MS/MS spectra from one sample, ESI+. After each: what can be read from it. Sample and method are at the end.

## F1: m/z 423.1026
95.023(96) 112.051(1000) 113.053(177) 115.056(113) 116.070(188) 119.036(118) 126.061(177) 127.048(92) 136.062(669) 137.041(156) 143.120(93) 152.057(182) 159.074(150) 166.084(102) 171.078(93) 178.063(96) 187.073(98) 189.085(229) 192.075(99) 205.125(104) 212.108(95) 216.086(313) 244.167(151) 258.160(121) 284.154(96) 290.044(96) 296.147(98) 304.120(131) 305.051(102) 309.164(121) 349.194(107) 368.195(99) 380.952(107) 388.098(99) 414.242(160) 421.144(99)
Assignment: By mass alone: 116.070 C5H10NO2+, 95.023 C4H3N2O+. tR 3.2 min.

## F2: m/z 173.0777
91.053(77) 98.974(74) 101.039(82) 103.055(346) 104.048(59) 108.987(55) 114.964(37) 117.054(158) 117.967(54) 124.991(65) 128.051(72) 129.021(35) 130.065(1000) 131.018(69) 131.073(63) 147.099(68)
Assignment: By mass alone: 117.054 C5H9O3+, 104.048 C7H6N+. tR 4.1 min.

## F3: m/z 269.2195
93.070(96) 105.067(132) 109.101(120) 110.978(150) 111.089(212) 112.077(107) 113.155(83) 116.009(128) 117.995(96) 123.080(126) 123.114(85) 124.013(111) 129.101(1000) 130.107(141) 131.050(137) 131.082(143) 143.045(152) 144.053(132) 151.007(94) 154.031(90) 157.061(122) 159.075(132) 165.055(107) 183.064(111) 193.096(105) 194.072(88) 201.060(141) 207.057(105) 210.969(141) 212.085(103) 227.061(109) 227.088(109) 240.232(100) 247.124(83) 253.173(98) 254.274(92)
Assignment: Unassigned. tR 5.4 min.

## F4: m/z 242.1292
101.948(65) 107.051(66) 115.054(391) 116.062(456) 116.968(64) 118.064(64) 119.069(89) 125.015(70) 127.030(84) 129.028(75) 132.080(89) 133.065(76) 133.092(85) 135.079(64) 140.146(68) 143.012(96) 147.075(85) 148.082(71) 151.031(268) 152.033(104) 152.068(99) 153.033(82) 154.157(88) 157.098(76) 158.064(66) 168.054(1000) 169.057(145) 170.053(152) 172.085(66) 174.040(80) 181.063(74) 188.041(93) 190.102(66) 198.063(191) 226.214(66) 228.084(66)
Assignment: Ion formula C13H21ClNO+; adduct and structure open. Some main peaks are unassigned, so the spectrum may be mixed. tR 4.1 min.

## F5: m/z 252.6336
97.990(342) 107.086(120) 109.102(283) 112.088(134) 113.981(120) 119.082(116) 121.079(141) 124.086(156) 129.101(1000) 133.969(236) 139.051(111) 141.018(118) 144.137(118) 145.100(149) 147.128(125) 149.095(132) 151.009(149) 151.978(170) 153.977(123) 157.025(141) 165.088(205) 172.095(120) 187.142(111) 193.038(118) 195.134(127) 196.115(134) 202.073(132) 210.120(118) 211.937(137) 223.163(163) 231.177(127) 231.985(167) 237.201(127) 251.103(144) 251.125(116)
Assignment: Not annotated. tR 5.0 min.

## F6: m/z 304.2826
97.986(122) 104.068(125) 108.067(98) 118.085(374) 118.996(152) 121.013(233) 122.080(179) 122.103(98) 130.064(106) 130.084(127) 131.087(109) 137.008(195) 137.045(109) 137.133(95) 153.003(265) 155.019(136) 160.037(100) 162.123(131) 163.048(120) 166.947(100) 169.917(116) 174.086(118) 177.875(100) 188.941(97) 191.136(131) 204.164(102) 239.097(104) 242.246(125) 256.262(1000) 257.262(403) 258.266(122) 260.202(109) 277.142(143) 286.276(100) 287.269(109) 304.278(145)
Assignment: Tentative composition C17H38NO3+. Some main peaks are unassigned, so the spectrum may be mixed. tR 5.2 min.

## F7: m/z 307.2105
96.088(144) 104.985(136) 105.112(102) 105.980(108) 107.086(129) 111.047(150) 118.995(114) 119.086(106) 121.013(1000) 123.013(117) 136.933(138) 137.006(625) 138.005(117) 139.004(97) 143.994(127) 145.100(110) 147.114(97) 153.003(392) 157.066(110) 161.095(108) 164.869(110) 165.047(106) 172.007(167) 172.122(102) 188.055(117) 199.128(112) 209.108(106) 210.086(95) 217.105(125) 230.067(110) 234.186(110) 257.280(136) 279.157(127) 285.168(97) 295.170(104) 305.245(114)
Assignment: By mass alone: 107.086 C8H11+, 105.112 C3H13N4+. tR 4.8 min.

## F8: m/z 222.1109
91.055(42) [C7H7+] 94.072(42) 99.099(62) 101.950(60) 103.055(322) [C8H7+] 104.055(112) 107.088(51) 109.067(49) 120.081(1000) [C8H10N+] 120.103(41) 121.083(165) 122.085(72) 127.980(54) 130.979(53) 143.010(67) 147.056(63) 150.028(50) 158.111(32) 160.986(68) 161.956(50) 172.061(32) 172.939(55) 177.128(51) 182.086(69) 184.962(53) 193.079(32) 204.067(51) 213.096(75)
Assignment: C12H16NO3+; most likely C12H15NO3 as [M+H]+. No structure assigned. tR 4.0 min.

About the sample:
Sample origin: Homo sapiens
Instrument: maXis
Study design: Sputum from cystic fibrosis patients was cultured at different pH values (5 to 8.5) to see how pH changes the sputum metabolome. Each patient sample is compared across the pH series, with uncultured sputum and a control series (Con) also included.
Material: cystic fibrosis sputum
Clinical group: cystic fibrosis
Dose: pH 6
Treatment: culture in medium at set pH
Dataset: WinCF pH Experiment Dec 2015
Tags: Cystic Fibrosis
Repository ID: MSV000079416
